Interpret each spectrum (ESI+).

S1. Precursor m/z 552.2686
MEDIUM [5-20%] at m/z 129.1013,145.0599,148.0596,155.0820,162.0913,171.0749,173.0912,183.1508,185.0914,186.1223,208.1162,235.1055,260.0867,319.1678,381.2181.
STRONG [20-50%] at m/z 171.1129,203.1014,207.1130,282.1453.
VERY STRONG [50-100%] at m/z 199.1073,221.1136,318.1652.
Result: Ion C25H38N5O9+, likely [M+H]+ of C25H37N5O9; structure open. Elutes at 172 s.
Fragment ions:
  m/z 381.2181 C23H29N2O3+
  m/z 318.1652 C13H24N3O6+
  m/z 282.1453 C13H20N3O4+
  m/z 260.0867 C9H14N3O6+
  m/z 221.1136 C8H17N2O5+
  m/z 207.1130 C11H15N2O2+
  m/z 203.1014 C8H15N2O4+
  m/z 199.1073 C9H15N2O3+
  m/z 186.1223 C8H16N3O2+
  m/z 185.0914 C8H13N2O3+
  m/z 173.0912 C7H13N2O3+
  m/z 171.1129 C8H15N2O2+
  m/z 162.0913 C10H12NO+
  m/z 155.0820 C7H11N2O2+
  m/z 148.0596 C5H10NO4+
  m/z 145.0599 C5H9N2O3+
  m/z 129.1013 C6H13N2O+
Chance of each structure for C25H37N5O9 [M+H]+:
  CC(O)C(NC(=O)C(NC(=O)C1CCCN1C(=O)C(Cc1ccccc1)NC(=O)C(N)CO)C(C)O)C(=O)O (in silico), p=0.19
  none of these, p=0.81

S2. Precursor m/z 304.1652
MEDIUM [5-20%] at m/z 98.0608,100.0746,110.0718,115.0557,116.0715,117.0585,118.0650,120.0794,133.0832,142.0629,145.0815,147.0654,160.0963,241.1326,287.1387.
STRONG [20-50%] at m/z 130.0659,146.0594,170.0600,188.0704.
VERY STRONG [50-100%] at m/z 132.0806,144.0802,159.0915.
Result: [M+H]+ of C16H21N3O3; probably tryptophylvaline, CC(C)C(NC(=O)C(N)Cc1c[nH]c2ccccc12)C(=O)O or a near isomer. Likely class: Carboxylic acids and derivatives. Elutes at 172 s.
Fragment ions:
  m/z 287.1387 C16H19N2O3+ (loss of NH3)
  m/z 241.1326 C15H17N2O+ (loss of CH5NO2)
  m/z 188.0704 C11H10NO2+
  m/z 170.0600 C11H8NO+
  m/z 159.0915 C10H11N2+
  m/z 146.0594 C9H8NO+
  m/z 144.0802 C10H10N+
  m/z 132.0806 C9H10N+
  m/z 130.0659 C9H8N+
  m/z 120.0794 C8H10N+
  m/z 118.0650 C8H8N+
  m/z 116.0715 C5H10NO2+
  m/z 110.0718 C5H8N3+
  m/z 100.0746 C5H10NO+
  m/z 98.0608 C5H8NO+
Chance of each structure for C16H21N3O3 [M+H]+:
  tryptophylvaline, CC(C)C(NC(=O)C(N)Cc1c[nH]c2ccccc12)C(=O)O, p=0.70
  none of these, p=0.30

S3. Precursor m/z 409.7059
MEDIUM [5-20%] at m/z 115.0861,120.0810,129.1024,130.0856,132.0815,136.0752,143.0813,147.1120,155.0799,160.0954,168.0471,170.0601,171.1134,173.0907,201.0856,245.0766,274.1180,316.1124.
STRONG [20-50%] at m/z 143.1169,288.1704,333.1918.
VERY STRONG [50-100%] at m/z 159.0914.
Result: Fragments with one fitting formula: 159.0914 C10H11N2+, 147.1120 C6H15N2O2+, 132.0815 C9H10N+, 120.0810 C8H10N+, 115.0861 C5H11N2O+. Possible markers: 159.0914 (tryptophan immonium), 120.0810 (phenylalanine immonium). Elutes at 170 s.

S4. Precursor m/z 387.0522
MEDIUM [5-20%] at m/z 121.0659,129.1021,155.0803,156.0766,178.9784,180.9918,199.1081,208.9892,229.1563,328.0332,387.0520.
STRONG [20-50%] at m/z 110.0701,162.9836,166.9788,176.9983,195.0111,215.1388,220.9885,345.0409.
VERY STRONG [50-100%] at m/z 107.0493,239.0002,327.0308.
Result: Mass differences fit C2H2O to 345.0409, C2H4O2 to 327.0308. Elutes at 179 s.

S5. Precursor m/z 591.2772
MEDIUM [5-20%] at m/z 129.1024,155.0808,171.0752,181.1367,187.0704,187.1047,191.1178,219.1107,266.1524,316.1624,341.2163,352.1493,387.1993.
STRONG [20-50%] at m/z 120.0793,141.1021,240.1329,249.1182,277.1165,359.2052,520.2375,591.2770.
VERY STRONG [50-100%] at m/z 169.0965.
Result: Unassigned. Elutes at 174 s.

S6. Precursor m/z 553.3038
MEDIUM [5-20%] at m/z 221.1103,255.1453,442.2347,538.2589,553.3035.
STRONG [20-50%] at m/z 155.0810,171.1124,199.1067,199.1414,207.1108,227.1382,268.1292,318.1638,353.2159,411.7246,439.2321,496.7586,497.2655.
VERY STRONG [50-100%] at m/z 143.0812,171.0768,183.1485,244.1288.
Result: Not annotated. Elutes at 187 s.

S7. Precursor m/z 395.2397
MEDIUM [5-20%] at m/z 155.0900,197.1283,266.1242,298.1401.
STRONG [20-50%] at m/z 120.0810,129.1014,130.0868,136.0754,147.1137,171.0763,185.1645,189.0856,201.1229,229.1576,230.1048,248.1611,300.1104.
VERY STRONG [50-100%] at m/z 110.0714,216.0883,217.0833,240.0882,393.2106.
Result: Fragments with one fitting formula: 130.0868 C6H12NO2+, 120.0810 C8H10N+. Possible markers: 120.0810 (phenylalanine immonium). Elutes at 189 s.

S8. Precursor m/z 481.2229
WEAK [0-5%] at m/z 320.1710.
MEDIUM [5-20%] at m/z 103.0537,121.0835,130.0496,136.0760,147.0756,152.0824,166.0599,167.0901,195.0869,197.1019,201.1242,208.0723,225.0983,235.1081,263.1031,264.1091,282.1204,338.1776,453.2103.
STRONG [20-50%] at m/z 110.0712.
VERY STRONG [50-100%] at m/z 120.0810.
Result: Fragments with one fitting formula: 147.0756 C5H11N2O3+, 136.0760 C8H10NO+, 130.0496 C5H8NO3+, 120.0810 C8H10N+, 103.0537 C8H7+. Possible markers: 120.0810 (phenylalanine immonium). Elutes at 186 s.

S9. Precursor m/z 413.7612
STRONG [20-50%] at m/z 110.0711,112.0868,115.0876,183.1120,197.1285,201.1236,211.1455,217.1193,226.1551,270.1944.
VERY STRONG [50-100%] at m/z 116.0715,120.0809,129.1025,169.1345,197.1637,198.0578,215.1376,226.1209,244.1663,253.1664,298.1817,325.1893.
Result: Fragments with one fitting formula: 169.1345 C9H17N2O+, 129.1025 C6H13N2O+, 120.0809 C8H10N+, 116.0715 C5H10NO2+. Possible markers: 120.0809 (phenylalanine immonium). Elutes at 182 s.

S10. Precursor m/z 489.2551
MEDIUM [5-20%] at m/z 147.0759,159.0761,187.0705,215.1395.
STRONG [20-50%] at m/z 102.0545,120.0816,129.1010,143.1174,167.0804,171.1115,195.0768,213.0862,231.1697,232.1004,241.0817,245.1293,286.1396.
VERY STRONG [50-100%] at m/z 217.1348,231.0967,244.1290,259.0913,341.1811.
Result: Ion C21H37N4O9+, likely [M+H]+ of C21H36N4O9; structure open. Elutes at 172 s.
Fragment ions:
  m/z 286.1396 C12H20N3O5+
  m/z 259.0913 C10H15N2O6+
  m/z 245.1293 C14H17N2O2+
  m/z 244.1290 C10H18N3O4+
  m/z 241.0817 C10H13N2O5+
  m/z 231.1697 C11H23N2O3+
  m/z 231.0967 C9H15N2O5+
  m/z 215.1395 C10H19N2O3+
  m/z 213.0862 C9H13N2O4+
  m/z 195.0768 C9H11N2O3+
  m/z 187.0705 C7H11N2O4+
  m/z 171.1115 C8H15N2O2+
  m/z 167.0804 C8H11N2O2+
  m/z 159.0761 C6H11N2O3+
  m/z 147.0759 C5H11N2O3+
  m/z 143.1174 C7H15N2O+
  m/z 129.1010 C6H13N2O+
  m/z 120.0816 C8H10N+
  m/z 102.0545 C4H8NO2+
Chance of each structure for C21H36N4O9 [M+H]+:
  CC(C)CC(NC(=O)C(CCC(=O)O)NC(=O)C(N)CCC(=O)O)C(=O)NC(C(=O)O)C(C)C (in silico), p=0.08
  CCC(C)C(NC(=O)C(CCC(=O)O)NC(=O)C(N)CCC(=O)O)C(=O)NC(C(=O)O)C(C)C (in silico), p=0.05
  none of these, p=0.87

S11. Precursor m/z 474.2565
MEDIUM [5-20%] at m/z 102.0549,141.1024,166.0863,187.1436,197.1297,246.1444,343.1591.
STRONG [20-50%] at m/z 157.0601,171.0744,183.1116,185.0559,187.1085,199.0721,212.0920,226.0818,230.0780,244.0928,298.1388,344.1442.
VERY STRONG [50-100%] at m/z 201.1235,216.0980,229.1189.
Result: Ion formula C20H36N5O8+; adduct and structure open. This scan alone may not settle the call. Elutes at 171 s.
Fragment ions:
  m/z 344.1442 C14H22N3O7+
  m/z 343.1591 C14H23N4O6+
  m/z 298.1388 C13H20N3O5+
  m/z 246.1444 C10H20N3O4+
  m/z 244.0928 C9H14N3O5+
  m/z 229.1189 C10H17N2O4+
  m/z 226.0818 C9H12N3O4+
  m/z 216.0980 C8H14N3O4+
  m/z 201.1235 C9H17N2O3+
  m/z 199.0721 C8H11N2O4+
  m/z 187.1436 C9H19N2O2+
  m/z 187.1085 C8H15N2O3+
  m/z 185.0559 C7H9N2O4+
  m/z 183.1116 C9H15N2O2+
  m/z 171.0744 C5H9N5O2+•
  m/z 166.0863 C9H12NO2+
  m/z 157.0601 C6H9N2O3+
  m/z 141.1024 C7H13N2O+
  m/z 102.0549 C4H8NO2+

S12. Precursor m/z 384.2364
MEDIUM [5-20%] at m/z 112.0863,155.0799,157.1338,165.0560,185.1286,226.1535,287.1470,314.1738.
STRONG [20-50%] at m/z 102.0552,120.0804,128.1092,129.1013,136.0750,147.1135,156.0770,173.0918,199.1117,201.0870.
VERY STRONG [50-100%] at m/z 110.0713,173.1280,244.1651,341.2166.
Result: Fragments with one fitting formula: 157.1338 C8H17N2O+, 120.0804 C8H10N+, 102.0552 C4H8NO2+. Possible markers: 120.0804 (phenylalanine immonium). Elutes at 169 s.

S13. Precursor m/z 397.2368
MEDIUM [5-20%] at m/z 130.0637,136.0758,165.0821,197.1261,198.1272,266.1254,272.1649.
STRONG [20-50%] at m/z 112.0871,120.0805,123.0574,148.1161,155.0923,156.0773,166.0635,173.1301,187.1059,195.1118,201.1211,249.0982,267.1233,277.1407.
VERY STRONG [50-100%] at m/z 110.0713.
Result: Fragments with one fitting formula: 120.0805 C8H10N+. Possible markers: 120.0805 (phenylalanine immonium). Elutes at 170 s.

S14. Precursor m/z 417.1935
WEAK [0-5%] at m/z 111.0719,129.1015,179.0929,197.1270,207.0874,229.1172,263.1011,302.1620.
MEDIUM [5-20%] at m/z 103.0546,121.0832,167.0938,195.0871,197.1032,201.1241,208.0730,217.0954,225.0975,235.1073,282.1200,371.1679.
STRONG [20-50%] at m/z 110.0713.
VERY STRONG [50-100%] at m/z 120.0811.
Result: Fragments with one fitting formula: 120.0811 C8H10N+, 103.0546 C8H7+. Possible markers: 120.0811 (phenylalanine immonium). Elutes at 192 s.

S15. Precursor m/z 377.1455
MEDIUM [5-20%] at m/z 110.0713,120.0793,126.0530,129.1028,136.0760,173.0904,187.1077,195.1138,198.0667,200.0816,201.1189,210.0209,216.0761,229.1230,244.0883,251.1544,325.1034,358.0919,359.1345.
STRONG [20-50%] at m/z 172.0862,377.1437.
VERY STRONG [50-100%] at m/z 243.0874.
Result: [M+H]+ of C17H20N4O6; best candidate, uncertain: Riboflavin, Cc1cc2nc3c(=O)[nH]c(=O)nc-3n(CC(O)C(O)C(O)CO)c2cc1C. Elutes at 195 s.
Fragment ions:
  m/z 377.1437 precursor
  m/z 359.1345 C17H19N4O5+ (loss of H2O)
  m/z 229.1230 C15H17O2+
  m/z 216.0761 C11H10N3O2+
  m/z 200.0816 C11H10N3O+
  m/z 198.0667 C11H8N3O+
  m/z 195.1138 C10H15N2O2+
  m/z 187.1077 C8H15N2O3+
  m/z 172.0862 C10H10N3+
  m/z 136.0760 C8H10NO+
  m/z 129.1028 C6H13N2O+
  m/z 110.0713 C5H8N3+
Chance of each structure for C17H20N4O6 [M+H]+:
  Riboflavin, Cc1cc2nc3c(=O)[nH]c(=O)nc-3n(CC(O)C(O)C(O)CO)c2cc1C, p=0.65
  Cc1cc2nc(-c3nnco3)c(=O)n(CC(O)C(O)C(O)CO)c2cc1C, p=0.09
  Cc1cc2nc3[nH]c(=O)n(CC(O)C(O)C(O)CO)c(=O)c3nc2cc1C, p=0.06
  Cc1cccc2c1nc1c(=O)n(C)c(=O)nc-1n2CC(O)C(O)C(O)CO, p=0.05
  none of these, p=0.15

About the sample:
The study covers: Homo sapiens, Rattus norvegicus
Instrument: maXis
Preparation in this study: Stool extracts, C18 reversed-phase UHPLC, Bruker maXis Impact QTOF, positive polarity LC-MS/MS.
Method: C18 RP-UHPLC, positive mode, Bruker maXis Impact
Material: stool
Title: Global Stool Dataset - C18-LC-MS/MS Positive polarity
Keywords: Stool
